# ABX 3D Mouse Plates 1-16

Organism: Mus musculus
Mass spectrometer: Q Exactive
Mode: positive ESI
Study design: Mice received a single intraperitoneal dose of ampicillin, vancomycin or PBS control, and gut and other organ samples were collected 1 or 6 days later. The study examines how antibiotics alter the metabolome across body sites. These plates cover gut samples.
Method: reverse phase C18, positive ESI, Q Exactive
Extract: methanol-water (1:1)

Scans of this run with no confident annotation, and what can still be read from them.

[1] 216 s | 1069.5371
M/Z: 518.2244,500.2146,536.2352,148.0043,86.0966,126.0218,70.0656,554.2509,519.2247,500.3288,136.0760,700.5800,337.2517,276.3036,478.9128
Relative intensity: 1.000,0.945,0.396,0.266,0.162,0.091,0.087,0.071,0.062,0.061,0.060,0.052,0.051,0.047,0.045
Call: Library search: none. Formula: undetermined. Fragments with one fitting formula: 136.0760 C8H10NO+, 86.0966 C5H12N+, 70.0656 C4H8N+. Possible markers: 86.0966 (leucine or isoleucine immonium).

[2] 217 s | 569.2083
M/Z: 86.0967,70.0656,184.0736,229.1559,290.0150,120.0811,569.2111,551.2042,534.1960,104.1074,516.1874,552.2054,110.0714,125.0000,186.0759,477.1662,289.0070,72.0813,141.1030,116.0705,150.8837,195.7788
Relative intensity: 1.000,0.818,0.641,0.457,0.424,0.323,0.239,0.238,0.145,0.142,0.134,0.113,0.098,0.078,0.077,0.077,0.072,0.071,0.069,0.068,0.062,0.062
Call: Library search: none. Formula: undetermined. Fragments with one fitting formula: 141.1030 C7H13N2O+, 120.0811 C8H10N+, 116.0705 C5H10NO2+, 110.0714 C5H8N3+, 104.1074 C5H14NO+, 86.0967 C5H12N+, 72.0813 C4H10N+, 70.0656 C4H8N+. Possible markers: 120.0811 (phenylalanine immonium), 70.0656 (proline immonium).

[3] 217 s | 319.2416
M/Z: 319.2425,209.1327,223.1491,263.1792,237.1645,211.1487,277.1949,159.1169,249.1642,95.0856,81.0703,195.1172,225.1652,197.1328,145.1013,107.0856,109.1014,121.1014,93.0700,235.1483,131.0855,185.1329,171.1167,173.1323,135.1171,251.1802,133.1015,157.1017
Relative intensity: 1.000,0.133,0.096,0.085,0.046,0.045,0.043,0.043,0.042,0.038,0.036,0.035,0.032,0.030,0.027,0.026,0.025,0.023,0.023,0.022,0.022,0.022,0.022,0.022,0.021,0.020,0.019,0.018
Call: Tentative composition C24H31+. This spectrum alone may not be enough to confirm it.
Peak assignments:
- 319.2425 = C24H31+ precursor
- 277.1949 = C21H25+ (C3H6 lost)
- 263.1792 = C20H23+ (C4H8 lost)
- 251.1802 = C19H23+ (C5H8 lost)
- 249.1642 = C19H21+ (C5H10 lost)
- 237.1645 = C18H21+ (C6H10 lost)
- 235.1483 = C18H19+ (C6H12 lost)
- 223.1491 = C17H19+ (C7H12 lost)
- 211.1487 = C16H19+
- 209.1327 = C16H17+
- 197.1328 = C15H17+
- 195.1172 = C15H15+
- 185.1329 = C14H17+
- 173.1323 = C13H17+
- 171.1167 = C13H15+
- 159.1169 = C12H15+
- 157.1017 = C12H13+
- 145.1013 = C11H13+
- 135.1171 = C10H15+
- 133.1015 = C10H13+
- 131.0855 = C10H11+
- 121.1014 = C9H13+
- 109.1014 = C8H13+
- 107.0856 = C8H11+
- 95.0856 = C7H11+
- 93.0700 = C7H9+
- 81.0703 = C6H9+

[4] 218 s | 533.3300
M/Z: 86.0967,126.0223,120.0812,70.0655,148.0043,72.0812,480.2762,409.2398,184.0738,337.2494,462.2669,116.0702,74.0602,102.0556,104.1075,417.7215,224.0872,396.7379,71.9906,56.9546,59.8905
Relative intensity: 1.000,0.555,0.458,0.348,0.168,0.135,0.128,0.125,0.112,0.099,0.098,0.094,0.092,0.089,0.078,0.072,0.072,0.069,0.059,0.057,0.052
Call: Tentative composition C26H46N4NaO6+. This ion alone may not settle the call.
Peak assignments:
- 224.0872 = C6H14N3O6+
- 184.0738 = C10H11NNaO+
- 120.0812 = C8H10N+
- 116.0702 = C5H10NO2+
- 104.1075 = C5H14NO+
- 102.0556 = C4H8NO2+
- 86.0967 = C5H12N+
- 74.0602 = C3H8NO+
- 72.0812 = C4H10N+
- 70.0655 = C4H8N+

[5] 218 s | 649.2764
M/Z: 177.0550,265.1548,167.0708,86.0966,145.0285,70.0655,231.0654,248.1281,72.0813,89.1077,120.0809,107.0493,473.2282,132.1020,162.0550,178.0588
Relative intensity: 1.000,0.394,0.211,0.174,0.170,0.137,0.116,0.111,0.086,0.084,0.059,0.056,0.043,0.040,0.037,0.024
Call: Likely formula C35H40N2O10 ([M+H]+, ion C35H41N2O10+). A better scan would help confirm this.
Peak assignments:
- 473.2282 = C25H33N2O7+
- 265.1548 = C14H21N2O3+
- 248.1281 = C14H18NO3+
- 231.0654 = C13H11O4+
- 177.0550 = C10H9O3+
- 167.0708 = C9H11O3+
- 145.0285 = C9H5O2+
- 120.0809 = C8H10N+
- 107.0493 = C7H7O+
- 89.1077 = C4H13N2+
- 86.0966 = C5H12N+
- 72.0813 = C4H10N+
- 70.0655 = C4H8N+

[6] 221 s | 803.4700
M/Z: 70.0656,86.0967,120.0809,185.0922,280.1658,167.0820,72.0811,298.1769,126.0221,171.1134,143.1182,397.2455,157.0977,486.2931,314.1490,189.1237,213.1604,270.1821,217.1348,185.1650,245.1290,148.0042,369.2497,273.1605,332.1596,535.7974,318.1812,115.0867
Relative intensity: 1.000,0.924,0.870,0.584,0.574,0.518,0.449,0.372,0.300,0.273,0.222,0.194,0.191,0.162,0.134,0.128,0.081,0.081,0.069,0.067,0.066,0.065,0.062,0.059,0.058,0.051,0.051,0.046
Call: Tentative composition C39H63N8O10+.
Peak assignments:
- 486.2931 = C22H40N5O7+
- 318.1812 = C17H24N3O3+
- 280.1658 = C14H22N3O3+
- 273.1605 = C16H21N2O2+
- 270.1821 = C13H24N3O3+
- 245.1290 = C14H17N2O2+
- 217.1348 = C13H17N2O+
- 213.1604 = C11H21N2O2+
- 189.1237 = C8H17N2O3+
- 185.1650 = C10H21N2O+
- 185.0922 = C8H13N2O3+
- 171.1134 = C8H15N2O2+
- 167.0820 = C8H11N2O2+
- 157.0977 = C7H13N2O2+
- 143.1182 = C7H15N2O+
- 120.0809 = C8H10N+
- 115.0867 = C5H11N2O+
- 86.0967 = C5H12N+
- 72.0811 = C4H10N+
- 70.0656 = C4H8N+

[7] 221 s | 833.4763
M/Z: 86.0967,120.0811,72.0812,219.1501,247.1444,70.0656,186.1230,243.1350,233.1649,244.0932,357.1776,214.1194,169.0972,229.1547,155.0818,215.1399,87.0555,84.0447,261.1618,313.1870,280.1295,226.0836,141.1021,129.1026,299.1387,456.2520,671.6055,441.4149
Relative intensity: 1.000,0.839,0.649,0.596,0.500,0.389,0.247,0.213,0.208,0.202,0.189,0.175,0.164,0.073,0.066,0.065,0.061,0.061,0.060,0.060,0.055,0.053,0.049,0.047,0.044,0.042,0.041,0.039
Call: Likely formula C40H64N8O11 ([M+H]+, ion C40H65N8O11+).
Peak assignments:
- 299.1387 = C17H19N2O3+
- 280.1295 = C13H18N3O4+
- 247.1444 = C14H19N2O2+
- 244.0932 = C9H14N3O5+
- 233.1649 = C14H21N2O+
- 229.1547 = C11H21N2O3+
- 226.0836 = C10H8N7+
- 219.1501 = C13H19N2O+
- 215.1399 = C10H19N2O3+
- 214.1194 = C9H16N3O3+
- 169.0972 = C8H13N2O2+
- 155.0818 = C7H11N2O2+
- 141.1021 = C7H13N2O+
- 129.1026 = C6H13N2O+
- 120.0811 = C8H10N+
- 87.0555 = C3H7N2O+
- 86.0967 = C5H12N+
- 84.0447 = C4H6NO+
- 72.0812 = C4H10N+
- 70.0656 = C4H8N+

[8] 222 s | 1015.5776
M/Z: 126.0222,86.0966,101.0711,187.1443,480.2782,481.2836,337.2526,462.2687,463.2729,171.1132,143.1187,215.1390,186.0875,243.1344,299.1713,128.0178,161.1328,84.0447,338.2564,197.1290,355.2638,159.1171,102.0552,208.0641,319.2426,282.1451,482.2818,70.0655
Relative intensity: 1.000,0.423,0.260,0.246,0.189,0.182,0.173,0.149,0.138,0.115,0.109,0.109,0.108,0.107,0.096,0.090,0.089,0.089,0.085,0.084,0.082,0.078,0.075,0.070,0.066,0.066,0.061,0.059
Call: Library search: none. Formula: undetermined. Fragments with one fitting formula: 171.1132 C8H15N2O2+, 161.1328 C12H17+, 159.1171 C12H15+, 143.1187 C7H15N2O+, 102.0552 C4H8NO2+, 101.0711 C4H9N2O+, 86.0966 C5H12N+, 84.0447 C4H6NO+, 70.0655 C4H8N+. Possible markers: 86.0966 (leucine or isoleucine immonium).

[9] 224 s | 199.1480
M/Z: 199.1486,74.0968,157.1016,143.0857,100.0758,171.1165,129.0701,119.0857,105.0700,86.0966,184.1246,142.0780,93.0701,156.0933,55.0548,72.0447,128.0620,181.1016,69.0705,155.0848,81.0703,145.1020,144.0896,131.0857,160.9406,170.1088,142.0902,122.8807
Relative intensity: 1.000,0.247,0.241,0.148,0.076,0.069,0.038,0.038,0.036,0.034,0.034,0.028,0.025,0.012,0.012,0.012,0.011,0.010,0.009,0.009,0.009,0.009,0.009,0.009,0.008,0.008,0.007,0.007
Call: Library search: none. Formula: undetermined. Losses from the precursor: C2H4 to 171.1165, C3H6 to 157.1016, C4H8 to 143.0857. Fragments with one fitting formula: 171.1165 C13H15+, 157.1016 C12H13+, 143.0857 C11H11+, 129.0701 C10H9+, 119.0857 C9H11+, 105.0700 C8H9+, 93.0701 C7H9+.

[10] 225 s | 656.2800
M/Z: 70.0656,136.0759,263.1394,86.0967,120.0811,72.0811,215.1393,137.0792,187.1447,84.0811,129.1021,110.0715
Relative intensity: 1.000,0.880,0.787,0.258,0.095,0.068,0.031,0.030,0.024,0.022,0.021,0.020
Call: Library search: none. Formula: undetermined. Fragments with one fitting formula: 136.0759 C8H10NO+, 120.0811 C8H10N+, 86.0967 C5H12N+, 72.0811 C4H10N+, 70.0656 C4H8N+. Possible markers: 136.0759 (tyrosine immonium), 86.0967 (leucine or isoleucine immonium), 70.0656 (proline immonium).

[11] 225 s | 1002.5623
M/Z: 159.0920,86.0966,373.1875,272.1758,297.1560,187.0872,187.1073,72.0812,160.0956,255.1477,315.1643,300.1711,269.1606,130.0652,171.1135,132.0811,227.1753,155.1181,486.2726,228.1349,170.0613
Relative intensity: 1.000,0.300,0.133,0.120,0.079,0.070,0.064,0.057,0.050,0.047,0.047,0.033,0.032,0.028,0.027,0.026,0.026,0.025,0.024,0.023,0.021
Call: Tentatively CCC(C)C(NC(=O)C(Cc1c[nH]c2ccccc12)NC(=O)C(C)NC(=O)C(CC(C)C)NC(=O)C(CC(C)C)NC(=O)C(N)CO)C(=O)NC(C(=O)NC(CCC(N)=O)C(=O)NC(C)C(=O)O)C(C)O or a related isomer (C47H75N11O13, [M+H]+).
Peak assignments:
- 272.1758 = C16H22N3O+
- 187.1073 = C8H15N2O3+
- 187.0872 = C11H11N2O+
- 159.0920 = C10H11N2+
- 86.0966 = C5H12N+
- 72.0812 = C4H10N+

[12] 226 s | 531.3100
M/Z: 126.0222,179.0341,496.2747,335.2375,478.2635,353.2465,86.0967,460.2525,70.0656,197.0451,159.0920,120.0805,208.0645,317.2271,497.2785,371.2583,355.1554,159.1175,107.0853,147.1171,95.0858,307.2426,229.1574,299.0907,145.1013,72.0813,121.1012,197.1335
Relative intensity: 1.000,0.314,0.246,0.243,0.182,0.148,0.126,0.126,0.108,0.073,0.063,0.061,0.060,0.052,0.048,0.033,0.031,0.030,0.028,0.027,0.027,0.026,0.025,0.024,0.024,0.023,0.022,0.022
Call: Likely formula C26H43NO7S ([M+NH4]+, ion C26H47N2O7S+).
Peak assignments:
- 496.2747 = C26H42NO6S+ (H2O + NH3 lost)
- 478.2635 = C26H40NO5S+ (2 H2O + NH3 lost)
- 460.2525 = C26H38NO4S+ (H9NO3 lost)
- 208.0645 = C7H14NO4S+
- 197.0451 = C9H9O5+
- 179.0341 = C9H7O4+
- 159.0920 = C10H11N2+
- 126.0222 = C2H8NO3S+
- 120.0805 = C8H10N+
- 86.0967 = C5H12N+
- 70.0656 = C4H8N+
Ranked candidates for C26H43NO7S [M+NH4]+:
- 11% CC(CCC(=O)NCCS(=O)(=O)O)C1CCC2C3C(=O)C(O)C4CC(O)CCC4(C)C3CCC12C (in silico)
- 4% 7-oxo-taurodeoxycholate, CC(CCC(=O)NCCS(=O)(=O)O)C1CCC2C3C(=O)CC4CC(O)CCC4(C)C3CC(O)C12C
- 85% not listed

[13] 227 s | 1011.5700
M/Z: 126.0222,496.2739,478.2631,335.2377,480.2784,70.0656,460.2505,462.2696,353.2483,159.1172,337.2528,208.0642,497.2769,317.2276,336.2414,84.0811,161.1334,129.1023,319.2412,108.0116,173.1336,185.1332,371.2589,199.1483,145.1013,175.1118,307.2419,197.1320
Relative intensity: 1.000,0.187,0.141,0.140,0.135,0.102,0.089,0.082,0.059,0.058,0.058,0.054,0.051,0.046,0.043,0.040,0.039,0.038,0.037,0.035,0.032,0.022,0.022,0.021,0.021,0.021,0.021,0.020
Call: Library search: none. Formula: undetermined. Fragments with one fitting formula: 159.1172 C12H15+, 70.0656 C4H8N+.

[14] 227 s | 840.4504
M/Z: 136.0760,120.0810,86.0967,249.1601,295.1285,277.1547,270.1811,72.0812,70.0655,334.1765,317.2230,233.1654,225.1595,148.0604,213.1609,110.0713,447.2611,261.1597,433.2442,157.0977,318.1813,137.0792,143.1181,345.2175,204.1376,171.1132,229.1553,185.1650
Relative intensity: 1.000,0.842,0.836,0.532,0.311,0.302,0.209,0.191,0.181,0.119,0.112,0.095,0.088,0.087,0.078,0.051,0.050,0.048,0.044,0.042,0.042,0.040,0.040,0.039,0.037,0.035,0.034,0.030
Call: Likely formula C42H61N7O11 ([M+H]+, ion C42H62N7O11+).
Peak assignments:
- 318.1813 = C17H24N3O3+
- 317.2230 = C19H29N2O2+
- 295.1285 = C14H19N2O5+
- 277.1547 = C15H21N2O3+
- 270.1811 = C13H24N3O3+
- 261.1597 = C15H21N2O2+
- 249.1601 = C14H21N2O2+
- 233.1654 = C14H21N2O+
- 225.1595 = C12H21N2O2+
- 213.1609 = C11H21N2O2+
- 157.0977 = C7H13N2O2+
- 148.0604 = C5H10NO4+
- 136.0760 = C8H10NO+
- 120.0810 = C8H10N+
- 110.0713 = C5H8N3+
- 86.0967 = C5H12N+
- 72.0812 = C4H10N+
- 70.0655 = C4H8N+

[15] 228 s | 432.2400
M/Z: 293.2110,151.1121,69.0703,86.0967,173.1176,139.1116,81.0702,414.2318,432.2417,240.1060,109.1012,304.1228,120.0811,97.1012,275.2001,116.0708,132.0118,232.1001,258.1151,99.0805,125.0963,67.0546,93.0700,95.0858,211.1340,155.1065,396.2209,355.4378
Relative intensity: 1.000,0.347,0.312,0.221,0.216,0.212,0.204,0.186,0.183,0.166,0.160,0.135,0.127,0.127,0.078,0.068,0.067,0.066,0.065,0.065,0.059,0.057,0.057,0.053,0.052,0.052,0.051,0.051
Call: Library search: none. Tentative formulas, best first: C21H38NO6S+ 0.46. Fragments with one fitting formula: 173.1176 C9H17O3+, 151.1121 C10H15O+, 125.0963 C8H13O+, 120.0811 C8H10N+, 116.0708 C5H10NO2+, 109.1012 C8H13+, 99.0805 C6H11O+, 97.1012 C7H13+, 95.0858 C7H11+, 93.0700 C7H9+, 86.0967 C5H12N+, 81.0702 C6H9+, 69.0703 C5H9+, 67.0546 C5H7+. Possible markers: 86.0967 (leucine or isoleucine immonium).

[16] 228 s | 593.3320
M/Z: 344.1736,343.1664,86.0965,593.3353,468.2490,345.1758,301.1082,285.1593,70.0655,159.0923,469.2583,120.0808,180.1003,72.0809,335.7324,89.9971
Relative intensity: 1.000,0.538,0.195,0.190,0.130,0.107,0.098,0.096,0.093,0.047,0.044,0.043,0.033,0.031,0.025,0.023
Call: Likely formula C33H44N4O6 ([M+H]+, ion C33H45N4O6+).
Peak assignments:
- 593.3353 = C33H45N4O6+ precursor
- 469.2583 = C28H37O6+
- 468.2490 = C26H34N3O5+
- 344.1736 = C19H24N2O4+•
- 343.1664 = C19H23N2O4+
- 285.1593 = C17H21N2O2+
- 159.0923 = C10H11N2+
- 120.0808 = C8H10N+
- 86.0965 = C5H12N+
- 70.0655 = C4H8N+
Ranked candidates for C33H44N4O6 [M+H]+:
- 16% CCC1=C(C)C(Cc2[nH]c(C=C3N=C(CC4NC(=O)C(C)C4CC)C(C)=C3CCC(=O)O)c(CCC(=O)O)c2C)NC1=O (in silico)
- 84% not listed

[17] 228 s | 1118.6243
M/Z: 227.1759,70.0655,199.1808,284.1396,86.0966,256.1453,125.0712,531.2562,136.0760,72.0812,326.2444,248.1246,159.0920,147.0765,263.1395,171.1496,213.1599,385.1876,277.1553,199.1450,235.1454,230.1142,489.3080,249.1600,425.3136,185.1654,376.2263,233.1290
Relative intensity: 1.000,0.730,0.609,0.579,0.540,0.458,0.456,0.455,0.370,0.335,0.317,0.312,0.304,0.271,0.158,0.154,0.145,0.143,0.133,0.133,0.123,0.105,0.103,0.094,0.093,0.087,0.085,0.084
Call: Tentative composition C56H84N11O13+.
Peak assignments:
- 326.2444 = C17H32N3O3+
- 284.1396 = C16H18N3O2+
- 277.1553 = C15H21N2O3+
- 263.1395 = C14H19N2O3+
- 256.1453 = C15H18N3O+
- 249.1600 = C14H21N2O2+
- 248.1246 = C9H18N3O5+
- 235.1454 = C13H19N2O2+
- 233.1290 = C13H17N2O2+
- 227.1759 = C12H23N2O2+
- 213.1599 = C11H21N2O2+
- 199.1808 = C11H23N2O+
- 199.1450 = C10H19N2O2+
- 185.1654 = C10H21N2O+
- 171.1496 = C9H19N2O+
- 159.0920 = C10H11N2+
- 147.0765 = C5H11N2O3+
- 136.0760 = C8H10NO+
- 125.0712 = C6H9N2O+
- 86.0966 = C5H12N+
- 72.0812 = C4H10N+
- 70.0655 = C4H8N+

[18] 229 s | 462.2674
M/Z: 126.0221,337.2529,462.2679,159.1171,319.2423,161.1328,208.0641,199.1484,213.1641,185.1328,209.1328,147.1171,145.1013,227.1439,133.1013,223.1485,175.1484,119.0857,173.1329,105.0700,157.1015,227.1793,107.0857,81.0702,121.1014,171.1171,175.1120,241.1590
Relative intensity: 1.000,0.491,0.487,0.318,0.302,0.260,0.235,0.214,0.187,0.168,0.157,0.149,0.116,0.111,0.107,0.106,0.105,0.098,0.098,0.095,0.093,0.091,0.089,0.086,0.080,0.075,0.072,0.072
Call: Tentative composition C26H40NO4S+.
Peak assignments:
- 462.2679 = C26H40NO4S+ precursor
- 337.2529 = C24H33O+
- 319.2423 = C24H31+
- 241.1590 = C17H21O+
- 227.1793 = C17H23+
- 227.1439 = C16H19O+
- 223.1485 = C17H19+
- 213.1641 = C16H21+
- 209.1328 = C16H17+
- 208.0641 = C7H14NO4S+
- 199.1484 = C15H19+
- 185.1328 = C14H17+
- 175.1484 = C13H19+
- 175.1120 = C12H15O+
- 173.1329 = C13H17+
- 171.1171 = C13H15+
- 161.1328 = C12H17+
- 159.1171 = C12H15+
- 157.1015 = C12H13+
- 147.1171 = C11H15+
- 145.1013 = C11H13+
- 133.1013 = C10H13+
- 126.0221 = C2H8NO3S+
- 121.1014 = C9H13+
- 119.0857 = C9H11+
- 107.0857 = C8H11+
- 105.0700 = C8H9+
- 81.0702 = C6H9+

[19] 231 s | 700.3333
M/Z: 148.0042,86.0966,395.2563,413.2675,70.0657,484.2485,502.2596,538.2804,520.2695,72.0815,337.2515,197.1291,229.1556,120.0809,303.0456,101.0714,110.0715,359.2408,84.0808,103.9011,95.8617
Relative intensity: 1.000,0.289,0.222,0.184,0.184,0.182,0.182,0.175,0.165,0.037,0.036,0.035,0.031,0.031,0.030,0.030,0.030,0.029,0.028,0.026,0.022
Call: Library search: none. Formula: undetermined. Losses from the precursor: C6H10O5 to 538.2804, C6H12O6 to 520.2695. Fragments with one fitting formula: 86.0966 C5H12N+, 70.0657 C4H8N+. Possible markers: 86.0966 (leucine or isoleucine immonium), 70.0657 (proline immonium).
